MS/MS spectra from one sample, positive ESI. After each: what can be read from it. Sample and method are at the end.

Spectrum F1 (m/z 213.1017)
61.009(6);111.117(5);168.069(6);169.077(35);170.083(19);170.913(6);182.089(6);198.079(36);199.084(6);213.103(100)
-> Composition C13H13N2O+; not identified further. A better scan would help confirm this. tR 1111 s.

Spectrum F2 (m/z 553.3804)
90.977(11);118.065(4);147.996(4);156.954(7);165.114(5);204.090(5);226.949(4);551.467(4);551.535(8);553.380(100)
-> Small ions: 118.065 C8H8N+. No confident formula. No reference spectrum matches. tR 1268 s.

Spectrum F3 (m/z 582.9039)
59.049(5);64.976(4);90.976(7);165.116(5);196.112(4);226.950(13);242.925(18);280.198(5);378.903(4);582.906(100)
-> Small ions: 59.049 C3H7O+. No confident formula. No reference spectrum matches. tR 1291 s.

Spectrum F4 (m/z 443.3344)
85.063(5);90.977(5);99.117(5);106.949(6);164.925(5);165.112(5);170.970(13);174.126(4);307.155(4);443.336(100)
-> Small ions: 99.117 C7H15+. No confident formula. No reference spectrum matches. tR 1314 s.

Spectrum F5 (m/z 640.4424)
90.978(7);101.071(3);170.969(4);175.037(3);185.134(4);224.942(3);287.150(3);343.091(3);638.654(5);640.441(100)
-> Small ions: 101.071 C4H9N2O+. No confident formula. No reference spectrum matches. tR 1334 s.

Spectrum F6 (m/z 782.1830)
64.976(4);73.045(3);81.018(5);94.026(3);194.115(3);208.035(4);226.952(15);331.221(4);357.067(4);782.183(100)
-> No confident formula. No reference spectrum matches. tR 1348 s.

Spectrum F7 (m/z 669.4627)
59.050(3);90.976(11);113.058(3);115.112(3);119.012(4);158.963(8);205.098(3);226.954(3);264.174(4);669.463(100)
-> Small ions: 115.112 C7H15O+, 59.050 C3H7O+. No confident formula. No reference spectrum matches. tR 1355 s.

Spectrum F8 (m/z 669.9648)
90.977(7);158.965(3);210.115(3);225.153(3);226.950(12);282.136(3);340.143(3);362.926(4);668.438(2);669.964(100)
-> No confident formula. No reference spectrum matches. tR 1356 s.

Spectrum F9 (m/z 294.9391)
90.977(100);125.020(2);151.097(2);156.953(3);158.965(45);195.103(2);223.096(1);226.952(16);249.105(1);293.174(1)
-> Likely inorganic or metal-containing ion. tR 1399 s.

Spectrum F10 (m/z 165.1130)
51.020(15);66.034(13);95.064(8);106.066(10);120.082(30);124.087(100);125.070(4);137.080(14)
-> Best ion formula, uncertain: C8H13N4+. Another ion of the same compound would help confirm this. tR 1463 s.
Fragment ions: m/z 124.087 C6H10N3+ loss of C2H3N | m/z 106.066 C7H8N+ loss of CH5N3 | m/z 66.034 C4H4N+ loss of C4H9N3

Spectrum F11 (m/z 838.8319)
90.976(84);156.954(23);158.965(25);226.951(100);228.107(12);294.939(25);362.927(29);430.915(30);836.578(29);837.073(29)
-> No confident formula. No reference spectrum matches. tR 1466 s.

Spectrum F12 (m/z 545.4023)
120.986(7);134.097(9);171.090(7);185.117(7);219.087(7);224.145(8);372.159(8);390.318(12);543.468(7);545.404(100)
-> Small ions: 134.097 C9H12N+. No confident formula. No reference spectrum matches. tR 1466 s.

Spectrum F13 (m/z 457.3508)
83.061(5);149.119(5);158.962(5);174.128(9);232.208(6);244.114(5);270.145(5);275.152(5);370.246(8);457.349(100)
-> Small ions: 174.128 C12H16N+, 83.061 C4H7N2+. No confident formula. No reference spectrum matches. tR 1473 s.

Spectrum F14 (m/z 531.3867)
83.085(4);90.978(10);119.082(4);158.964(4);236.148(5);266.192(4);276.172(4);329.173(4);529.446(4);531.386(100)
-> Small ions: 83.085 C6H11+. No confident formula. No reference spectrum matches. tR 1555 s.

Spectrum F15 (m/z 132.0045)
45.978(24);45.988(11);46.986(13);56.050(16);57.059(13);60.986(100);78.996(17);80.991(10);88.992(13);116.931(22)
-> No confident formula. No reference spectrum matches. tR 1758 s.

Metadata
Source: Pseudomonas aeruginosa
Mass spectrometer: timsTOF Pro
Strain: isolate F1959
Extract: methanol
Time: grown to OD600 about 2
Medium: LB medium
Method: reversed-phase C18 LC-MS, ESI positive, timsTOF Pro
Material: bacterial cell pellet
Study: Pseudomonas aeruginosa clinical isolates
